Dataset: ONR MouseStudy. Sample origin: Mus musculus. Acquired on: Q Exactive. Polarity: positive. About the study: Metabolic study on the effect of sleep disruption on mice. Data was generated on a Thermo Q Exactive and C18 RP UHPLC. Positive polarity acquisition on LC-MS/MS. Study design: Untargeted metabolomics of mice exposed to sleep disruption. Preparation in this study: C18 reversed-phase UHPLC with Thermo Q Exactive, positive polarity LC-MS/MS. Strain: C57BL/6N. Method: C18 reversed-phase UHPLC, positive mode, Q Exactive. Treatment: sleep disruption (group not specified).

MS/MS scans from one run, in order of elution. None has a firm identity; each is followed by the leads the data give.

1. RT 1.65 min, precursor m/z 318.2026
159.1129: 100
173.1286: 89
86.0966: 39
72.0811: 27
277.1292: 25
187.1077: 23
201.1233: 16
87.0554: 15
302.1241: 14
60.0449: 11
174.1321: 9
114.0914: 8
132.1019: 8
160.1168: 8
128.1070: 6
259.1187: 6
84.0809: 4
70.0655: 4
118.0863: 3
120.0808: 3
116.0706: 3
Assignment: [M+H]+ of C14H27N3O5; a weak lead is Ser-Val-Leu, CC(C)CC(NC(=O)C(NC(=O)C(N)CO)C(C)C)C(=O)O or something close to it. (p = 0.52).
Candidates for C14H27N3O5 [M+H]+, with the chance of each: Ser-Val-Ile, CCC(C)C(NC(=O)C(NC(=O)C(N)CO)C(C)C)C(=O)O (0.20); Ser-Val-Leu, CC(C)CC(NC(=O)C(NC(=O)C(N)CO)C(C)C)C(=O)O (0.15); Ser-Leu-Val, CC(C)CC(NC(=O)C(N)CO)C(=O)NC(C(=O)O)C(C)C (0.07); not listed (0.58)

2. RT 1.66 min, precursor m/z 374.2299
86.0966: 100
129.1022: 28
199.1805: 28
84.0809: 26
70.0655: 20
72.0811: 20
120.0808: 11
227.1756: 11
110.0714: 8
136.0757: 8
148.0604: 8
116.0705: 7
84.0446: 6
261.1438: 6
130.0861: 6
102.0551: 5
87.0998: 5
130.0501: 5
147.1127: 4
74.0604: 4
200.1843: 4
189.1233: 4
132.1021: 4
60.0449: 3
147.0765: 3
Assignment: [M+H]+ of C17H31N3O6; a weak lead is Ile-Ile-Glu, CCC(C)C(N)C(=O)NC(C(=O)NC(CCC(=O)O)C(=O)O)C(C)CC or something close to it. (p = 0.51).
Candidates for C17H31N3O6 [M+H]+, with the chance of each: Ile-Ile-Glu, CCC(C)C(N)C(=O)NC(C(=O)NC(CCC(=O)O)C(=O)O)C(C)CC (0.16); Leu-Leu-Glu, CC(C)CC(N)C(=O)NC(CC(C)C)C(=O)NC(CCC(=O)O)C(=O)O (0.10); Ile-Leu-Glu, CCC(C)C(N)C(=O)NC(CC(C)C)C(=O)NC(CCC(=O)O)C(=O)O (0.07); Leu-Ile-Glu, CCC(C)C(NC(=O)C(N)CC(C)C)C(=O)NC(CCC(=O)O)C(=O)O (0.05); not listed (0.62)

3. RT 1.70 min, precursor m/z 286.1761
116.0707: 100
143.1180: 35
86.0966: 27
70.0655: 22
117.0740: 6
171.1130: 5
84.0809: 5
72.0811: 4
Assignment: [M+H]+ of C13H23N3O4; a weak lead is Ala-Val-Pro, CC(N)C(=O)NC(C(=O)N1CCCC1C(=O)O)C(C)C or something close to it. Class: Carboxylic acids and derivatives. (p = 0.51).
Candidates for C13H23N3O4 [M+H]+, with the chance of each: Ala-Val-Pro, CC(N)C(=O)NC(C(=O)N1CCCC1C(=O)O)C(C)C (0.51); Val-Ala-Pro, CC(NC(=O)C(N)C(C)C)C(=O)N1CCCC1C(=O)O (0.04); CC(C)CC(N)C(=O)NCC(=O)N1CCCC1C(=O)O (0.04); not listed (0.41)

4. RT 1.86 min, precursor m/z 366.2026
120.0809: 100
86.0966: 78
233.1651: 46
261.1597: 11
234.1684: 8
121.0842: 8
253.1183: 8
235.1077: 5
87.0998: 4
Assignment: [M+H]+ of C18H27N3O5; a weak lead is Phe-Leu-Ser, CC(C)CC(NC(=O)C(N)Cc1ccccc1)C(=O)NC(CO)C(=O)O or something close to it. Class: Polypeptides. (p = 0.53).
Candidates for C18H27N3O5 [M+H]+, with the chance of each: Phe-Ile-Ser, CCC(C)C(NC(=O)C(N)Cc1ccccc1)C(=O)NC(CO)C(=O)O (0.17); Phe-Leu-Ser, CC(C)CC(NC(=O)C(N)Cc1ccccc1)C(=O)NC(CO)C(=O)O (0.17); Leu-Phe-Ser, CC(C)CC(N)C(=O)NC(Cc1ccccc1)C(=O)NC(CO)C(=O)O (0.03); not listed (0.63)

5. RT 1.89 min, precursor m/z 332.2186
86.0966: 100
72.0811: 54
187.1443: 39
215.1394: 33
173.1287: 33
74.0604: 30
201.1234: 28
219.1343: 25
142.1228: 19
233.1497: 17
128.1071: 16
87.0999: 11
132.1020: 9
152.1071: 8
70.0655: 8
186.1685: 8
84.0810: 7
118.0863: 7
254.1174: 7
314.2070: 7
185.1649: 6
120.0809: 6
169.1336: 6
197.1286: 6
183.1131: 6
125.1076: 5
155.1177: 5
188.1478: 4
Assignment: C15H30N3O5+; most likely C15H29N3O5 as [M+H]+. No structure assigned. Class: Polypeptides. (p = 0.99).
Candidates for C15H29N3O5 [M+H]+, with the chance of each: Leu-Thr-Val, CC(C)CC(N)C(=O)NC(C(=O)NC(C(=O)O)C(C)C)C(C)O (0.07); Val-Thr-Leu, CC(C)CC(NC(=O)C(NC(=O)C(N)C(C)C)C(C)O)C(=O)O (0.07); not listed (0.86)

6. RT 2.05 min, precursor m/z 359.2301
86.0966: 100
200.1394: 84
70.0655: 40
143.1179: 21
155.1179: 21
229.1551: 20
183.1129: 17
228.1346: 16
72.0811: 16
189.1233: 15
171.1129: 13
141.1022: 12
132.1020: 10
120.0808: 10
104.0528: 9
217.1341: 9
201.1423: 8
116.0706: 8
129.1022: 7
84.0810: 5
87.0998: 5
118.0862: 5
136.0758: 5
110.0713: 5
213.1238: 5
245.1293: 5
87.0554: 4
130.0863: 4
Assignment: [M+H]+ of C16H30N4O5; a weak lead is Asn-Leu-Ile, CCC(C)C(NC(=O)C(CC(C)C)NC(=O)C(N)CC(N)=O)C(=O)O or something close to it. (p = 0.52)

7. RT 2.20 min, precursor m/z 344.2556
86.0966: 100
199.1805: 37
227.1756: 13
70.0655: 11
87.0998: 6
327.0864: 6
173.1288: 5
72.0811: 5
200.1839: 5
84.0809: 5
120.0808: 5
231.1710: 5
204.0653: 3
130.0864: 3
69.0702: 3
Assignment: [M+H]+ of C17H33N3O4; a weak lead is Leu-Ile-Val, CCC(C)C(NC(=O)C(N)CC(C)C)C(=O)NC(C(=O)O)C(C)C or something close to it. (p = 0.51).
Candidates for C17H33N3O4 [M+H]+, with the chance of each: Leu-Leu-Val, CC(C)CC(N)C(=O)NC(CC(C)C)C(=O)NC(C(=O)O)C(C)C (0.05); Ile-Leu-Val, CCC(C)C(N)C(=O)NC(CC(C)C)C(=O)NC(C(=O)O)C(C)C (0.03); Leu-Ile-Val, CCC(C)C(NC(=O)C(N)CC(C)C)C(=O)NC(C(=O)O)C(C)C (0.03); not listed (0.89)

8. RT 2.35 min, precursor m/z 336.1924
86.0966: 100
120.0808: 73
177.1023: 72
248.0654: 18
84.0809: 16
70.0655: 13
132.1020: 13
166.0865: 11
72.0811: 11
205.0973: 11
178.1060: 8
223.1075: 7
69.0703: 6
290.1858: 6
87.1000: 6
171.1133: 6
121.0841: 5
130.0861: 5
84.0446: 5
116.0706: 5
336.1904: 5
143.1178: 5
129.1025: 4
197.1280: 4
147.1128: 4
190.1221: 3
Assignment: [M+H]+ of C17H25N3O4; a weak lead is Leu-Gly-Phe, CC(C)CC(N)C(=O)NCC(=O)NC(Cc1ccccc1)C(=O)O or something close to it. (p = 0.51).
Candidates for C17H25N3O4 [M+H]+, with the chance of each: Leu-Gly-Phe, CC(C)CC(N)C(=O)NCC(=O)NC(Cc1ccccc1)C(=O)O (0.14); Ile-Gly-Phe, CCC(C)C(N)C(=O)NCC(=O)NC(Cc1ccccc1)C(=O)O (0.06); Gly-Leu-Phe, CC(C)CC(NC(=O)CN)C(=O)NC(Cc1ccccc1)C(=O)O (0.05); not listed (0.75)

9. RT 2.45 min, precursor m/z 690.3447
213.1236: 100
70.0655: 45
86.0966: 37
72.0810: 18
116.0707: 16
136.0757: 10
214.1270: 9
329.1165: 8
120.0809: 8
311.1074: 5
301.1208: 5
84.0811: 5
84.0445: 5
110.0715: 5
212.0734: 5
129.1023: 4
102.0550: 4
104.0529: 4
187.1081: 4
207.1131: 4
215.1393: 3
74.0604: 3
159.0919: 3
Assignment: Small ions: 120.0809 C8H10N+, 116.0707 C5H10NO2+, 86.0966 C5H12N+, 72.0810 C4H10N+, 70.0655 C4H8N+. Commonly read as 86.0966 (leucine or isoleucine immonium), 70.0655 (proline immonium), though other structures fit.

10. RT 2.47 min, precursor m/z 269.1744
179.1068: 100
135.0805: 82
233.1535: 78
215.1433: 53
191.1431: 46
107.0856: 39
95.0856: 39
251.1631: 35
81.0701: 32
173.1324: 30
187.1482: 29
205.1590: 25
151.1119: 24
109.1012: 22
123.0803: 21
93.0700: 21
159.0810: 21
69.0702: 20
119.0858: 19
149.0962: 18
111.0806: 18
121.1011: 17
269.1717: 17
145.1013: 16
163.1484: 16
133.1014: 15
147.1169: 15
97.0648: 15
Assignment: Mass differences fit H2O to 251.1631, 2 H2O to 233.1535, 3 H2O to 215.1433, CH2O2 + H2O to 205.1590. Small ions: 151.1119 C10H15O+, 109.1012 C8H13+, 107.0856 C8H11+, 95.0856 C7H11+, 81.0701 C6H9+.

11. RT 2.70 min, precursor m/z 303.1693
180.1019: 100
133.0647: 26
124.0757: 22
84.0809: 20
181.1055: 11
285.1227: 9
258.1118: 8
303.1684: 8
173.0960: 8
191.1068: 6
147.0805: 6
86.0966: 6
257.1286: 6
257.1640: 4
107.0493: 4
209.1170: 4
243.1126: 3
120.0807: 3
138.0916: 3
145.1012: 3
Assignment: Ion formula C17H23N2O3+; adduct and structure open. A better scan would help confirm this. (p = 0.95)

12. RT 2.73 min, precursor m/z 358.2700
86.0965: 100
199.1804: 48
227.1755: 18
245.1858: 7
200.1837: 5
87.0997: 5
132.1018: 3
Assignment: C18H36N3O4+; most likely C18H35N3O4 as [M+H]+. No structure assigned. (p = 0.99).
Candidates for C18H35N3O4 [M+H]+, with the chance of each: Leu-leu-leu, CC(C)CC(N)C(=O)NC(CC(C)C)C(=O)NC(CC(C)C)C(=O)O (0.15); Ile-Ile-Ile, CCC(C)C(N)C(=O)NC(C(=O)NC(C(=O)O)C(C)CC)C(C)CC (0.04); not listed (0.81)

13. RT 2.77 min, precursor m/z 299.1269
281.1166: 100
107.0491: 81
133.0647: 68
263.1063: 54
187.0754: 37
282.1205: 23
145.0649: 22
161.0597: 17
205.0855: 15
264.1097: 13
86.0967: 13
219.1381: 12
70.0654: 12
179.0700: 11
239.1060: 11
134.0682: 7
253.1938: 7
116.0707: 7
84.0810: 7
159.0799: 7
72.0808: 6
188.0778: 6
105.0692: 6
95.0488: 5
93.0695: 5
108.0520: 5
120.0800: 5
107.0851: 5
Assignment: Candidate ion formulas, none certain: C13H20ClN4O2+ 0.46. Mass differences fit H2O to 281.1166, 2 H2O to 263.1063, C2H4O2 to 239.1060. Small ions: 116.0707 C5H10NO2+, 86.0967 C5H12N+, 84.0810 C5H10N+, 72.0808 C4H10N+, 70.0654 C4H8N+.

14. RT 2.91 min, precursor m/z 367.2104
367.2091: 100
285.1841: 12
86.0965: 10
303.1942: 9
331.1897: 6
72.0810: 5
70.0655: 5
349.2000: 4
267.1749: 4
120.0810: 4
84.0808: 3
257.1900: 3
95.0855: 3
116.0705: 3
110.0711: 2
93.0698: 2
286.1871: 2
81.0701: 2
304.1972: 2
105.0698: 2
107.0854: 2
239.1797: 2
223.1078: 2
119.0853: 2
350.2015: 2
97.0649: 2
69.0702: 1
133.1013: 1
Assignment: Mass differences fit H2O to 349.2000, 2 H2O to 331.1897, CH2O2 + H2O to 303.1942. Small ions: 120.0810 C8H10N+, 86.0965 C5H12N+, 84.0808 C5H10N+, 72.0810 C4H10N+, 70.0655 C4H8N+. Commonly read as 120.0810 (phenylalanine immonium), 86.0965 (leucine or isoleucine immonium), 84.0808 (lysine or pipecolate immonium), though other structures fit.

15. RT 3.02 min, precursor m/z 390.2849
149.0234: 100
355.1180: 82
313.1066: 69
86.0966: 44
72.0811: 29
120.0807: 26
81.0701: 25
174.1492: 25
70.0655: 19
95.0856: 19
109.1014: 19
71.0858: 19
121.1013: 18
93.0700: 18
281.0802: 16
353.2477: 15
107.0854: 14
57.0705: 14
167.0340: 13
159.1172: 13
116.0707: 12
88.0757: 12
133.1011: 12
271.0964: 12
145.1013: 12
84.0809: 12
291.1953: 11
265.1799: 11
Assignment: Tentative composition C20H40NO6+. A better scan would help confirm this. (p = 0.76)

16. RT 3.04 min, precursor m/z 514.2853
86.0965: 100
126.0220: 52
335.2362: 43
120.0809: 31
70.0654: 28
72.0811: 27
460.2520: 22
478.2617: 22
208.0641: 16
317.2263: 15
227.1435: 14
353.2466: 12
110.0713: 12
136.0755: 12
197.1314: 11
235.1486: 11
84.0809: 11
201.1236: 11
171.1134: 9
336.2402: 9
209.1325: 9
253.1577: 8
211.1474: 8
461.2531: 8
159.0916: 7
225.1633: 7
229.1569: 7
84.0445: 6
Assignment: Ion formula C26H44NO7S+; adduct and structure open. A better scan would help confirm this. (p = 0.90)

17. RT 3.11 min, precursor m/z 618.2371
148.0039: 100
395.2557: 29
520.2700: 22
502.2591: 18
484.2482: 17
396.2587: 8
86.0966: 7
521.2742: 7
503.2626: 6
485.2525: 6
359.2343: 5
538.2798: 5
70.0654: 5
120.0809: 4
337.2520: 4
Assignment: [M+Na]+ of C26H45NO10S2; a weak lead is 3-Sulfocholyltaurine, CC(CCC(=O)NCCS(=O)(=O)O)C1CCC2C3C(O)CC4CC(OS(=O)(=O)O)CCC4(C)C3CC(O)C12C or something close to it. Class: Steroids and steroid derivatives. (p = 0.52).
Candidates for C26H45NO10S2 [M+Na]+, with the chance of each: 3-Sulfocholyltaurine, CC(CCC(=O)NCCS(=O)(=O)O)C1CCC2C3C(O)CC4CC(OS(=O)(=O)O)CCC4(C)C3CC(O)C12C (0.14); CC(CCC(=O)NCCS(=O)(=O)O)C1CCC2C3C(OS(=O)(=O)O)CC4CC(O)CCC4(C)C3CC(O)C12C (0.09); CC(CCC(=O)NCCS(=O)(=O)O)C1CCC2C3C(OS(=O)(=O)O)C(O)C4CC(O)CCC4(C)C3CCC12C (0.07); not listed (0.70)

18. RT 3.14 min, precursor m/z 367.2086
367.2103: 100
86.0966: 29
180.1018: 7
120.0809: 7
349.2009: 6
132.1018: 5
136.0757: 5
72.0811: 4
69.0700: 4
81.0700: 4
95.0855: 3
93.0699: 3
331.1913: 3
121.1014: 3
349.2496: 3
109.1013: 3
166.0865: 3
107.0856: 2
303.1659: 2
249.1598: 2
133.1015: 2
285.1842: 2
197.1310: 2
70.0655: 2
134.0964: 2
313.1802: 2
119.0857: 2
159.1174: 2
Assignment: Candidate ion formulas, none certain: C15H31N2O8+ 0.21. Small ions: 120.0809 C8H10N+, 86.0966 C5H12N+, 81.0700 C6H9+, 72.0811 C4H10N+, 69.0700 C5H9+. Commonly read as 120.0809 (phenylalanine immonium), 86.0966 (leucine or isoleucine immonium), though other structures fit.

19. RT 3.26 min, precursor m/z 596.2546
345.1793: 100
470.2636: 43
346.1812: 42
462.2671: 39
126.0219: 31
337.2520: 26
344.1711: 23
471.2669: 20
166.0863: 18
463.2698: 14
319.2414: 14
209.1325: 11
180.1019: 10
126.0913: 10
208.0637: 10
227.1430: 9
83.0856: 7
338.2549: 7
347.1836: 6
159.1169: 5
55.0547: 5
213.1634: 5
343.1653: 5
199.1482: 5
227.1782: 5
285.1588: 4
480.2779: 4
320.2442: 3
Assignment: [M+H]+ of C26H45NO10S2; a weak lead is 3-Sulfocholyltaurine, CC(CCC(=O)NCCS(=O)(=O)O)C1CCC2C3C(O)CC4CC(OS(=O)(=O)O)CCC4(C)C3CC(O)C12C or something close to it. Class: Steroids and steroid derivatives. (p = 0.51).
Candidates for C26H45NO10S2 [M+H]+, with the chance of each: 3-Sulfocholyltaurine, CC(CCC(=O)NCCS(=O)(=O)O)C1CCC2C3C(O)CC4CC(OS(=O)(=O)O)CCC4(C)C3CC(O)C12C (0.14); CC(CCC(=O)NCCS(=O)(=O)O)C1CCC2C3C(OS(=O)(=O)O)CC4CC(O)CCC4(C)C3CC(O)C12C (0.06); CC(CCC(=O)NCCS(=O)(=O)O)C1CCC2C3C(OS(=O)(=O)O)C(O)C4CC(O)CCC4(C)C3CCC12C (0.03); not listed (0.77)
